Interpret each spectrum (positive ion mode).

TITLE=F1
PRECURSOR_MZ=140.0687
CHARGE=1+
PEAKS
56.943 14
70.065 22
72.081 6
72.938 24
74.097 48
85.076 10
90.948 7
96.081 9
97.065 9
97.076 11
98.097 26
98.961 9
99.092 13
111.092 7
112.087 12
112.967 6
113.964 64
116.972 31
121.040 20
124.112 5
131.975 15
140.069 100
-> Small ions: 72.081 C4H10N+, 70.065 C4H8N+. Possible markers: 70.065 (proline immonium). tR 5.8 min.

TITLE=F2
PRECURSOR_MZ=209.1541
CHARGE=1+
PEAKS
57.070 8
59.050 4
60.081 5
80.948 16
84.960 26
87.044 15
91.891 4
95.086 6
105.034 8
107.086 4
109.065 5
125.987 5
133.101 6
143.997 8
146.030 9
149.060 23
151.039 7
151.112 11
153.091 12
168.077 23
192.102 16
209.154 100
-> Best ion formula, uncertain: C13H21O2+. This scan alone may not settle the call. tR 3.7 min.

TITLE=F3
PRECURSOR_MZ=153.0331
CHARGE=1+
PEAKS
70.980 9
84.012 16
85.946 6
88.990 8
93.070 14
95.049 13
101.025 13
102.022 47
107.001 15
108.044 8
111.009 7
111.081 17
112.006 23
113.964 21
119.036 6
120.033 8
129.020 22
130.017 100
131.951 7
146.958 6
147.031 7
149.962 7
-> Unassigned. tR 3.2 min.

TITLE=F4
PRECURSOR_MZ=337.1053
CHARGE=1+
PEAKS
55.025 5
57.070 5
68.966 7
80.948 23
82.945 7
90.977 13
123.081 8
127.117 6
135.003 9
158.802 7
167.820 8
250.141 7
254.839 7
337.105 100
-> Composition C18H18NaO5+; not identified further. This ion alone may not settle the call. tR 5.5 min.

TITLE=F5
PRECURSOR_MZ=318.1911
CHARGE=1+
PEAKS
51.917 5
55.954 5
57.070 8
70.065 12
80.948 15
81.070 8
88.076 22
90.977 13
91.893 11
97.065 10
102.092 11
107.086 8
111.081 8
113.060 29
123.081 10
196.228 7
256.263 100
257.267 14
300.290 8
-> Best ion formula, uncertain: C15H28NO6+. This spectrum alone may not be enough to confirm it. tR 4.3 min.

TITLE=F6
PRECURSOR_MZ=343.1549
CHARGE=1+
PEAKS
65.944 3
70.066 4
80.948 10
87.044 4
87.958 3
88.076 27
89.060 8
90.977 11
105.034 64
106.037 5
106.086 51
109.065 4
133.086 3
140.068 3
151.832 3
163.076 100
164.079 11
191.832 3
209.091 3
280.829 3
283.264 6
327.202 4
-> [M+H]+ of C20H22O5; probably Di(propylene glycol) dibenzoate, CC(COCC(C)OC(=O)c1ccccc1)OC(=O)c1ccccc1 or a near isomer. tR 6.0 min.
Structure candidates for C20H22O5 [M+H]+, most likely first: Di(propylene glycol) dibenzoate, CC(COCC(C)OC(=O)c1ccccc1)OC(=O)c1ccccc1: 0.19 | 2-(2-benzoyloxypropoxy)propyl benzoate, CC(COC(=O)c1ccccc1)OCC(C)OC(=O)c1ccccc1: 0.19 | 3-(3-benzoyloxypropoxy)propyl benzoate, O=C(OCCCOCCCOC(=O)c1ccccc1)c1ccccc1: 0.06 | 2-(1-benzoyloxypropan-2-yloxy)propyl benzoate, CC(COC(=O)c1ccccc1)OC(C)COC(=O)c1ccccc1: 0.04 | not listed: 0.52
Annotated peaks: 87.044: C4H7O2+ | 105.034: C7H5O+ | 163.076: C10H11O2+

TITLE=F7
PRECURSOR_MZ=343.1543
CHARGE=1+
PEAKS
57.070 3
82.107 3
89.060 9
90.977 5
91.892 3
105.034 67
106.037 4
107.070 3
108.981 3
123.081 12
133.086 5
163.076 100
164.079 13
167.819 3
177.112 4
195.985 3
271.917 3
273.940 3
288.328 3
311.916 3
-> Tentatively Di(propylene glycol) dibenzoate, CC(COCC(C)OC(=O)c1ccccc1)OC(=O)c1ccccc1 (C20H22O5, [M+H]+). Likely class: Benzene and substituted derivatives. tR 3.7 min.
Structure candidates for C20H22O5 [M+H]+, most likely first: Di(propylene glycol) dibenzoate, CC(COCC(C)OC(=O)c1ccccc1)OC(=O)c1ccccc1: 0.59 | 2-(2-benzoyloxypropoxy)propyl benzoate, CC(COC(=O)c1ccccc1)OCC(C)OC(=O)c1ccccc1: 0.11 | 3-(3-benzoyloxypropoxy)propyl benzoate, O=C(OCCCOCCCOC(=O)c1ccccc1)c1ccccc1: 0.10 | 2-(1-benzoyloxypropan-2-yloxy)propyl benzoate, CC(COC(=O)c1ccccc1)OC(C)COC(=O)c1ccccc1: 0.09 | not listed: 0.11
Annotated peaks: 105.034: C7H5O+ | 123.081: C8H11O+ | 163.076: C10H11O2+

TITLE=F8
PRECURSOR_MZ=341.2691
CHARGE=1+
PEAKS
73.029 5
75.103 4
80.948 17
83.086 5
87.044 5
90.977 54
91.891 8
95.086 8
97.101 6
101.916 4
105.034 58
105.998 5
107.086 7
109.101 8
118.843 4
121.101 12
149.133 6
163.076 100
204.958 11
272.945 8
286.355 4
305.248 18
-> Losses from the precursor: 2 H2O to 305.248. Small ions: 149.133 C11H17+, 121.101 C9H13+, 109.101 C8H13+, 107.086 C8H11+, 97.101 C7H13+, 95.086 C7H11+, 87.044 C4H7O2+, 83.086 C6H11+, 73.029 C3H5O2+. tR 5.9 min.

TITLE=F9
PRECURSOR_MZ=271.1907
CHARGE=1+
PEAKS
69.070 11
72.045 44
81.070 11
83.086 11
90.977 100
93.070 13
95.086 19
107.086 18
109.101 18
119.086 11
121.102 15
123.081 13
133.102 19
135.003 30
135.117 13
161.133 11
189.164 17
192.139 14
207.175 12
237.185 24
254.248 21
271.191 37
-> Best ion formula, uncertain: C15H27O4+. Possibly formed in the source. tR 4.6 min.

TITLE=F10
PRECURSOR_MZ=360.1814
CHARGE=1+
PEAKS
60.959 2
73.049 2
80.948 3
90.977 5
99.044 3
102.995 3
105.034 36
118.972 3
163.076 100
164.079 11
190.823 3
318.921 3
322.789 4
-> Best ion formula, uncertain: C20H26NO5+. This ion alone may not settle the call. tR 6.1 min.
Annotated peaks: 105.034: C7H5O+ | 163.076: C10H11O2+

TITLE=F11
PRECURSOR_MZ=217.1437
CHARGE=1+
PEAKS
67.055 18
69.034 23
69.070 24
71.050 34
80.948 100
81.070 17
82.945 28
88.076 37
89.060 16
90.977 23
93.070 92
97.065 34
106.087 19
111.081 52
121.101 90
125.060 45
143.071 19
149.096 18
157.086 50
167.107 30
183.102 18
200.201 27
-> Ion C11H21O4+, likely [M+H]+ of C11H20O4; structure open. tR 3.1 min.
Structure candidates for C11H20O4 [M+H]+, most likely first: COC(=O)C(C)C1CCC(CC(C)O)O1: 0.29 | COC(=O)C(C)C1CCC(C(C)CO)O1: 0.05 | methyl 2-(4-hydroxy-2,6-dimethyloxan-4-yl)propanoate, COC(=O)C(C)C1(O)CC(C)OC(C)C1: 0.05 | methyl 4-hydroxy-2-methyl-4-(5-methyloxolan-2-yl)butanoate, COC(=O)C(C)CC(O)C1CCC(C)O1: 0.03 | COC(=O)C(C)C1CCC(C)C(CO)O1: 0.03 | not listed: 0.55
Annotated peaks: 67.055: C5H7+ | 69.034: C4H5O+ | 69.070: C5H9+ | 71.050: C4H7O+ | 81.070: C6H9+ | 89.060: C4H9O2+ | 93.070: C7H9+ | 97.065: C6H9O+ | 111.081: C7H11O+ | 121.101: C9H13+ | 143.071: C7H11O3+ | 149.096: C10H13O+ | 157.086: C8H13O3+ | 167.107: C10H15O2+ | 183.102: C10H15O3+

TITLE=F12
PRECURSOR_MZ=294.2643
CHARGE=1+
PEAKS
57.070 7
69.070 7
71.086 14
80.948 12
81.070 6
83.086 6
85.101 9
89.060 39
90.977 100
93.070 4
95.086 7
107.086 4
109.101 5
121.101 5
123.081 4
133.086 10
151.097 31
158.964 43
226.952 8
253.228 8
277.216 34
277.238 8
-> Ion C15H36NO4+, likely [M+NH4]+ of C15H32O4; structure open. Much of the strong signal is not assigned to this ion. tR 5.1 min.

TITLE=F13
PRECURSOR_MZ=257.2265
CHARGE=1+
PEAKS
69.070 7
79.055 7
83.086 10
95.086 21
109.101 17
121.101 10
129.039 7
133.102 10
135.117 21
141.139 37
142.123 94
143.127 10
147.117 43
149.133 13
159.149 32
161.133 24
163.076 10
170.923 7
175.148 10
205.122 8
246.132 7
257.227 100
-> Best ion formula, uncertain: C19H29+. tR 3.9 min.

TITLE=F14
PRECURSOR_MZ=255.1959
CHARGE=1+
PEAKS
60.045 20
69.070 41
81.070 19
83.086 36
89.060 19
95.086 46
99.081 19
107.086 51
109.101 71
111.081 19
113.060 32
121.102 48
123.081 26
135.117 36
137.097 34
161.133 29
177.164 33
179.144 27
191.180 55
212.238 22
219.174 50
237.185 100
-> Ion C15H27O3+, likely [M+H]+ of C15H26O3; structure open. tR 4.6 min.
Annotated peaks: 69.070: C5H9+ | 81.070: C6H9+ | 83.086: C6H11+ | 95.086: C7H11+ | 99.081: C6H11O+ | 107.086: C8H11+ | 109.101: C8H13+ | 111.081: C7H11O+ | 113.060: C6H9O2+ | 121.102: C9H13+ | 123.081: C8H11O+ | 135.117: C10H15+ | 137.097: C9H13O+ | 161.133: C12H17+ | 177.164: C13H21+ | 179.144: C12H19O+ | 191.180: C14H23+ | 219.174: C15H23O+ | 237.185: C15H25O2+

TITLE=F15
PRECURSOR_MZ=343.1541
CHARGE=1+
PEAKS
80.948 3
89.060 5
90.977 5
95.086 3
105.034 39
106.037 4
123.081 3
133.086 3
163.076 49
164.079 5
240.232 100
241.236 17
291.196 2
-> Best ion formula, uncertain: C20H23O5+. This ion alone may not settle the call. Much of the strong signal is not assigned to this ion. tR 4.2 min.

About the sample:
Organism: Homo sapiens
Instrument: Q Exactive
Study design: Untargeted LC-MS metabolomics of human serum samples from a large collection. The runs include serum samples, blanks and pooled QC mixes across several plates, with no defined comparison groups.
Material: serum
Dataset: U19 T1000 Serum Untargeted Metabolomics
Keywords: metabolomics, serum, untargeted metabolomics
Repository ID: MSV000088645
